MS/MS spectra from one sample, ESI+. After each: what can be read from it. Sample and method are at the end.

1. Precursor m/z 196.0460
#1 70.0654 [74] [C4H8N+ (loss of C2H6O2S2)]
#2 80.0495 [50] [C5H6N+ (loss of CH8O2S2)]
#3 81.0337 [52] [C5H5O+ (loss of CH9NOS2)]
#4 82.0652 [105] [C5H8N+ (loss of CH6O2S2)]
#5 85.0107 [64] [C4H5S+ (loss of C2H9NO2S)]
#6 87.0263 [278] [C4H7S+ (loss of C2H7NO2S)]
#7 87.0440 [76] [C4H7O2+ (loss of C2H7NS2)]
#8 89.0597 [1000] [C4H9O2+ (loss of C2H5NS2)]
#9 90.0629 [83]
#10 98.0599 [86] [C5H8NO+ (loss of CH6OS2)]
#11 102.0370 [51] [C4H8NS+ (loss of C2H6O2S)]
#12 107.0702 [57]
#13 110.0601 [92] [C6H8NO+ (loss of H6OS2)]
#14 111.0440 [56]
#15 112.0215 [248] [C5H6NS+ (loss of CH8O2S)]
#16 113.0598 [54] [C6H9O2+ (loss of H5NS2)]
#17 114.0372 [280] [C5H8NS+ (loss of CH6O2S)]
#18 121.0282 [623]
#19 121.0393 [151]
#20 128.0528 [299] [C6H10NS+ (loss of H4O2S)]
#21 130.0321 [133] [C5H8NOS+ (loss of CH6OS)]
#22 132.0477 [467] [C5H10NOS+ (loss of CH4OS)]
#23 133.0858 [197]
#24 134.0973 [66]
#25 135.0914 [94]
#26 136.0758 [343]
#27 136.0952 [167]
#28 137.0706 [58]
#29 149.0705 [54]
#30 150.0909 [81]
#31 160.0249 [101] [C6H10NS2+ (loss of 2 H2O)]
#32 168.1014 [59]
#33 169.0612 [51]
#34 178.0860 [214]
#35 179.1178 [63]
#36 196.0465 [45] [C6H14NO2S2+ precursor]
Identity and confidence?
C6H14NO2S2+; most likely C6H13NO2S2 as [M+H]+. No structure assigned. A better scan would help confirm this. Estimated probability 0.77. RT = 0.5 min

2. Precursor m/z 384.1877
#1 70.0654 [106] [C4H8N+]
#2 84.0445 [31]
#3 86.0963 [29]
#4 88.0393 [141] [C3H6NO2+]
#5 95.0602 [37]
#6 110.0712 [420] [C5H8N3+]
#7 114.0662 [75] [C4H8N3O+]
#8 116.0705 [49] [C5H10NO2+]
#9 120.0807 [113] [C8H10N+]
#10 122.0713 [60] [C6H8N3+]
#11 130.0498 [252] [C5H8NO3+]
#12 136.0619 [28]
#13 152.0820 [32]
#14 156.0768 [1000] [C6H10N3O2+]
#15 157.0815 [30]
#16 164.0818 [416] [C8H10N3O+]
#17 166.0861 [84]
#18 207.0876 [115] [C9H11N4O2+ (loss of C7H15NO4)]
#19 208.0720 [167] [C9H10N3O3+ (loss of C7H16N2O3)]
#20 213.1232 [51] [C10H17N2O3+ (loss of C6H9N3O3)]
#21 220.0629 [28]
#22 223.1551 [29]
#23 225.0982 [502] [C9H13N4O3+ (loss of C7H13NO3)]
#24 226.1023 [33]
#25 235.0824 [245] [C10H11N4O3+ (loss of C6H15NO3)]
#26 236.0662 [115] [C10H10N3O4+ (loss of C6H16N2O2)]
#27 251.1504 [31]
#28 252.0721 [100] [C9H10N5O4+ (loss of C7H16O2)]
#29 253.0931 [178] [C10H13N4O4+ (loss of C6H13NO2)]
#30 269.1606 [115] [C12H21N4O3+ (loss of C4H5NO3)]
#31 271.1031 [60] [C10H15N4O5+ (loss of C6H11NO)]
#32 286.1402 [27]
#33 349.1502 [34]
#34 366.1776 [331] [C16H24N5O5+ (loss of H2O)]
#35 367.1589 [64]
#36 384.1879 [203] [C16H26N5O6+ precursor]
What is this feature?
[M+H]+ of C16H25N5O6; a weak lead is CC(C)CC(NC(=O)C(Cc1cnc[nH]1)NC(=O)C(N)CC(=O)O)C(=O)O or something close to it. Estimated probability 0.51. RT = 0.5 min

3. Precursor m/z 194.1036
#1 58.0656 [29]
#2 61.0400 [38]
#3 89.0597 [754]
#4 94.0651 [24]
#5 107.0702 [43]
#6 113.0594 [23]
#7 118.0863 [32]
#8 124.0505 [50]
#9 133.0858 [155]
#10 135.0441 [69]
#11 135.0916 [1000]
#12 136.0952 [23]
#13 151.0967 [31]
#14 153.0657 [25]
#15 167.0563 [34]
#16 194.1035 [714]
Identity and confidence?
Tentative composition C8H12N5O+. RT = 0.5 min

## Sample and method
Species: Homo sapiens
Mass spectrometer: Q Exactive
Run details: material: urine; method: C18 RP-UHPLC, positive mode, Q Exactive; clinical group: type 1 diabetes, overweight
Project: IIN - Seed Urine Data
Tags: Urine, Diabetes, Human
Accession: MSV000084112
